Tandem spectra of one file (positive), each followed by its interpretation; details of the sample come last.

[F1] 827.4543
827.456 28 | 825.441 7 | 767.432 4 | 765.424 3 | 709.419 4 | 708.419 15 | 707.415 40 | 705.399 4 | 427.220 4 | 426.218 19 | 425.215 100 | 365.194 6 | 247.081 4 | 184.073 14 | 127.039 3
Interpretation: C44H68NaO13+; most likely C44H68O13 as [M+Na]+. No structure assigned. A better scan would help confirm this. Confidence 0.90. Eluted at 13.1 min.
Peak assignments: 827.456 = C44H68NaO13+ (precursor) | 247.081 = C10H15O7+ | 184.073 = C9H12O4+•

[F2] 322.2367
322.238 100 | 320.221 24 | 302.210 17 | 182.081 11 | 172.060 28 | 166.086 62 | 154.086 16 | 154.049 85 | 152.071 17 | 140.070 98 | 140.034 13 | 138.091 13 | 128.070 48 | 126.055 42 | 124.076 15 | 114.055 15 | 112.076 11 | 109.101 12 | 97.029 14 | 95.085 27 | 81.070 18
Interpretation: C19H32NO3+; most likely C19H31NO3 as [M+H]+. No structure assigned. Confidence 0.85. Eluted at 13.1 min.
Peak assignments: 322.238 = C19H32NO3+ (precursor) | 182.081 = C9H12NO3+ | 166.086 = C9H12NO2+ | 154.086 = C8H12NO2+ | 154.049 = C7H8NO3+ | 152.071 = C8H10NO2+ | 140.070 = C7H10NO2+ | 140.034 = C6H6NO3+ | 138.091 = C8H12NO+ | 128.070 = C6H10NO2+ | 126.055 = C6H8NO2+ | 124.076 = C7H10NO+ | 114.055 = C5H8NO2+ | 112.076 = C6H10NO+ | 109.101 = C8H13+ | 97.029 = C5H5O2+ | 95.085 = C7H11+ | 81.070 = C6H9+

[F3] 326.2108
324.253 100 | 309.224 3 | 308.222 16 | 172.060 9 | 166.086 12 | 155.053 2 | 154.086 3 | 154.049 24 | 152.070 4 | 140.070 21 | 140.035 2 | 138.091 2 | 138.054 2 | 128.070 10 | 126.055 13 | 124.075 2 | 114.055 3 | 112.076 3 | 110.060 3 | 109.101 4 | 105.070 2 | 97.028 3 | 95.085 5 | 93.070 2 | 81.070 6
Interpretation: Fragments with one fitting formula: 95.085 C7H11+, 81.070 C6H9+. No confident formula. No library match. Eluted at 13.1 min.

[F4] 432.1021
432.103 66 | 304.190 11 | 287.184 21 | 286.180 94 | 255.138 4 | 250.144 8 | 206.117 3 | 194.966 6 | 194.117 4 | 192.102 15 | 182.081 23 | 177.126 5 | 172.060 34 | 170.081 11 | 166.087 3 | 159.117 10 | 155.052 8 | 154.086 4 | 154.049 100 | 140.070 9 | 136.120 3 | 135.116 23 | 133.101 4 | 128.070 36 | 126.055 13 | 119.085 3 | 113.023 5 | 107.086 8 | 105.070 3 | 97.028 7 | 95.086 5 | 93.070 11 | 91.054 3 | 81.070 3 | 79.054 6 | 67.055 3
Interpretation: Fragments with one fitting formula: 159.117 C12H15+, 135.116 C10H15+, 113.023 C5H5O3+, 107.086 C8H11+, 93.070 C7H9+, 79.054 C6H7+. No confident formula. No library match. Eluted at 13.2 min.

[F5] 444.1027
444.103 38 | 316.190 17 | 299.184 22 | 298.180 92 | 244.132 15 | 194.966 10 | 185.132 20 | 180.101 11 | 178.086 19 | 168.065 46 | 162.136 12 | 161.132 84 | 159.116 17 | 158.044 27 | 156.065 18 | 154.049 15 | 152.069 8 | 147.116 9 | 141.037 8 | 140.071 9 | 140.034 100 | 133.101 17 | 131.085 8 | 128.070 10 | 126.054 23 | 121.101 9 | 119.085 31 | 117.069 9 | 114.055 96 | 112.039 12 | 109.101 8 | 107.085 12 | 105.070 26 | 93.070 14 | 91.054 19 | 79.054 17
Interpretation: Fragments with one fitting formula: 161.132 C12H17+, 159.116 C12H15+, 147.116 C11H15+, 140.071 C7H10NO2+, 140.034 C6H6NO3+, 133.101 C10H13+, 131.085 C10H11+, 121.101 C9H13+, 119.085 C9H11+, 117.069 C9H9+, 114.055 C5H8NO2+, 112.039 C5H6NO2+, 109.101 C8H13+, 107.085 C8H11+, 105.070 C8H9+, 93.070 C7H9+, 91.054 C7H7+, 79.054 C6H7+. Commonly read as 91.054 (benzyl or tropylium), though other structures fit. No confident formula. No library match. Eluted at 13.2 min.

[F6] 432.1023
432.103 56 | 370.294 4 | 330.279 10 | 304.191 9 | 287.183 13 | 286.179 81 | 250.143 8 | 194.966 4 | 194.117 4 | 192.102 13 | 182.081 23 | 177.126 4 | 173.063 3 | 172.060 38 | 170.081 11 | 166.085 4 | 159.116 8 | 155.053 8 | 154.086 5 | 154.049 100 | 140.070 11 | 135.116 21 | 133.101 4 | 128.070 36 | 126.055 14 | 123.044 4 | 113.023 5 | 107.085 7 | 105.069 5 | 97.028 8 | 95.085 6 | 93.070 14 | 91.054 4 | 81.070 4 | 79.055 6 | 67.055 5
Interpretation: Fragments with one fitting formula: 159.116 C12H15+, 135.116 C10H15+, 107.085 C8H11+, 95.085 C7H11+, 93.070 C7H9+, 79.055 C6H7+. No confident formula. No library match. Eluted at 13.2 min.

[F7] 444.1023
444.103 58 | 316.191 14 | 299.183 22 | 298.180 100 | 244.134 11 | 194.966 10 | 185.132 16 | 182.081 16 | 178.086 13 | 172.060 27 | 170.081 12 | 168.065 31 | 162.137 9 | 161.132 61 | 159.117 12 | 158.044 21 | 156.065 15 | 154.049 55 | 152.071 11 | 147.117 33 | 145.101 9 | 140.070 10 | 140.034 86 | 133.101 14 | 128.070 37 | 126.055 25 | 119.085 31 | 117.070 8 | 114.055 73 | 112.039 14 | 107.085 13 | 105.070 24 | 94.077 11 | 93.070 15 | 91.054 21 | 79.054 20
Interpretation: Fragments with one fitting formula: 161.132 C12H17+, 159.117 C12H15+, 152.071 C8H10NO2+, 147.117 C11H15+, 145.101 C11H13+, 140.034 C6H6NO3+, 133.101 C10H13+, 119.085 C9H11+, 117.070 C9H9+, 114.055 C5H8NO2+, 112.039 C5H6NO2+, 107.085 C8H11+, 105.070 C8H9+, 93.070 C7H9+, 91.054 C7H7+, 79.054 C6H7+. Commonly read as 91.054 (benzyl or tropylium), though other structures fit. No confident formula. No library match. Eluted at 13.2 min.

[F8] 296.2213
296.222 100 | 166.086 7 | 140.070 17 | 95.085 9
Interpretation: C17H30NO3+; most likely C17H29NO3 as [M+H]+. No structure assigned. Confidence 0.89. Eluted at 13.2 min.
Peak assignments: 296.222 = C17H30NO3+ (precursor) | 166.086 = C9H12NO2+ | 140.070 = C7H10NO2+ | 95.085 = C7H11+

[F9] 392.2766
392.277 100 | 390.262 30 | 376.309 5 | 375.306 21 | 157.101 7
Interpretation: Best ion formula, uncertain: C23H38NO4+. Another ion of the same compound would help confirm this. Eluted at 13.3 min.

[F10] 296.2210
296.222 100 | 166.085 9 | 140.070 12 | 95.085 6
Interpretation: C17H30NO3+; most likely C17H29NO3 as [M+H]+. No structure assigned. Confidence 0.89. Eluted at 13.3 min.
Peak assignments: 296.222 = C17H30NO3+ (precursor) | 166.085 = C9H12NO2+ | 140.070 = C7H10NO2+ | 95.085 = C7H11+

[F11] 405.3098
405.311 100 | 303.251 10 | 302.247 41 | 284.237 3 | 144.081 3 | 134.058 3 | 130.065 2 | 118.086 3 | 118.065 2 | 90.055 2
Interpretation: Best ion formula, uncertain: C24H41N2O3+. Confidence 0.73. Eluted at 13.4 min.
Peak assignments: 405.311 = C24H41N2O3+ (precursor) | 302.247 = C20H32NO+ | 284.237 = C20H30N+ | 144.081 = C10H10N+ | 130.065 = C9H8N+ | 118.086 = C5H12NO2+ | 118.065 = C8H8N+ | 90.055 = C3H8NO2+

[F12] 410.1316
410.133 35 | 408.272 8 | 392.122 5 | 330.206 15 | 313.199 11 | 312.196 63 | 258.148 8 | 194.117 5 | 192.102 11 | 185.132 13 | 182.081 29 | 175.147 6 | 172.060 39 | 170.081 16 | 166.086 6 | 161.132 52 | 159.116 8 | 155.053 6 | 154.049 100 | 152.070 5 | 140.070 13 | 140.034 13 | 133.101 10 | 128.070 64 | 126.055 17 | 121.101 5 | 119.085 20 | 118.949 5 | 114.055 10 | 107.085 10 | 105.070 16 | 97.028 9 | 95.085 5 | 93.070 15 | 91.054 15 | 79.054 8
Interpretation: Fragments with one fitting formula: 161.132 C12H17+, 159.116 C12H15+, 140.034 C6H6NO3+, 133.101 C10H13+, 121.101 C9H13+, 119.085 C9H11+, 114.055 C5H8NO2+, 107.085 C8H11+, 105.070 C8H9+, 93.070 C7H9+, 91.054 C7H7+, 79.054 C6H7+. Commonly read as 91.054 (benzyl or tropylium), though other structures fit. Candidate ion formulas, none certain: C20H29BrNO3+ (score 0.11, explains 90%). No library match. Eluted at 13.4 min.

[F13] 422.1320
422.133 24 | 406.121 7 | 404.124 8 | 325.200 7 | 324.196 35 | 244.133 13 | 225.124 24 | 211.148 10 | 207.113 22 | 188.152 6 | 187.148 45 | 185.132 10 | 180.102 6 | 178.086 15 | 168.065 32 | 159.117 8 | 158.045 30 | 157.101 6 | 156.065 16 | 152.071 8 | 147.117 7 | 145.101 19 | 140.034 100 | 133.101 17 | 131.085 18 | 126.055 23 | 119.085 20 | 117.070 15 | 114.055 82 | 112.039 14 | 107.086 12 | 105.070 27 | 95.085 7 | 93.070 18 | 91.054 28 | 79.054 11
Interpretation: Fragments with one fitting formula: 159.117 C12H15+, 157.101 C12H13+, 147.117 C11H15+, 145.101 C11H13+, 140.034 C6H6NO3+, 133.101 C10H13+, 131.085 C10H11+, 119.085 C9H11+, 117.070 C9H9+, 114.055 C5H8NO2+, 112.039 C5H6NO2+, 107.086 C8H11+, 105.070 C8H9+, 95.085 C7H11+, 93.070 C7H9+, 91.054 C7H7+, 79.054 C6H7+. Commonly read as 91.054 (benzyl or tropylium), though other structures fit. No confident formula. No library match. Eluted at 13.4 min.

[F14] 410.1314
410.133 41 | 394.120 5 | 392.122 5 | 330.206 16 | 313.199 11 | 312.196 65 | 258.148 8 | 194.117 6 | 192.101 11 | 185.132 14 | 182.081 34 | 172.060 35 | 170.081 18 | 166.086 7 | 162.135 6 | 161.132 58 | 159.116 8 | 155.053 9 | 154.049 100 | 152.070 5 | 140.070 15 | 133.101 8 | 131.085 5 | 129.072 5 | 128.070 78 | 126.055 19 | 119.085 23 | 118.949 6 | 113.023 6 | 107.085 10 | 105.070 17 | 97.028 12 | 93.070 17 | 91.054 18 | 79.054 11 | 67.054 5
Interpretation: Fragments with one fitting formula: 161.132 C12H17+, 159.116 C12H15+, 133.101 C10H13+, 131.085 C10H11+, 119.085 C9H11+, 113.023 C5H5O3+, 107.085 C8H11+, 105.070 C8H9+, 93.070 C7H9+, 91.054 C7H7+, 79.054 C6H7+. Commonly read as 91.054 (benzyl or tropylium), though other structures fit. Candidate ion formulas, none certain: C20H29BrNO3+ (score 0.12, explains 91%). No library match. Eluted at 13.4 min.

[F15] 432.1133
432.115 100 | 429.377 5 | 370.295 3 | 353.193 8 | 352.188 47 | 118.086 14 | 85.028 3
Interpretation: Fragments with one fitting formula: 118.086 C5H12NO2+, 85.028 C4H5O2+. No confident formula. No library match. Eluted at 13.4 min.

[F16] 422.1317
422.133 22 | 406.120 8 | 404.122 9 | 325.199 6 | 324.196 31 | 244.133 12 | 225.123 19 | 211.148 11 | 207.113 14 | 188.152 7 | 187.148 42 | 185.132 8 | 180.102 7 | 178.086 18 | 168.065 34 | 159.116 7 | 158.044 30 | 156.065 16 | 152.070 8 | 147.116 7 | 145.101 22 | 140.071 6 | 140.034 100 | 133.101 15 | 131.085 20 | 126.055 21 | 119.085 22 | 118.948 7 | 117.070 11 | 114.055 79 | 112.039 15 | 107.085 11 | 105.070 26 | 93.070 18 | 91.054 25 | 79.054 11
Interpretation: Fragments with one fitting formula: 159.116 C12H15+, 147.116 C11H15+, 145.101 C11H13+, 140.034 C6H6NO3+, 133.101 C10H13+, 131.085 C10H11+, 119.085 C9H11+, 117.070 C9H9+, 114.055 C5H8NO2+, 112.039 C5H6NO2+, 107.085 C8H11+, 105.070 C8H9+, 93.070 C7H9+, 91.054 C7H7+, 79.054 C6H7+. Commonly read as 91.054 (benzyl or tropylium), though other structures fit. Candidate ion formulas, none certain: C20H19F3N3O4+ (score 0.12, explains 95%). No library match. Eluted at 13.4 min.

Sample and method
Source: Melophlus (sponge)
Material: frozen sponge tissue
Setting: Guam
Extract: dichloromethane-methanol (1:1)
Method: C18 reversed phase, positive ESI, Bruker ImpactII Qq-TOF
Data set: Mass spec data for marine sponges of disparate phylogeny
Tags: Marine sponge, Natural products
Repository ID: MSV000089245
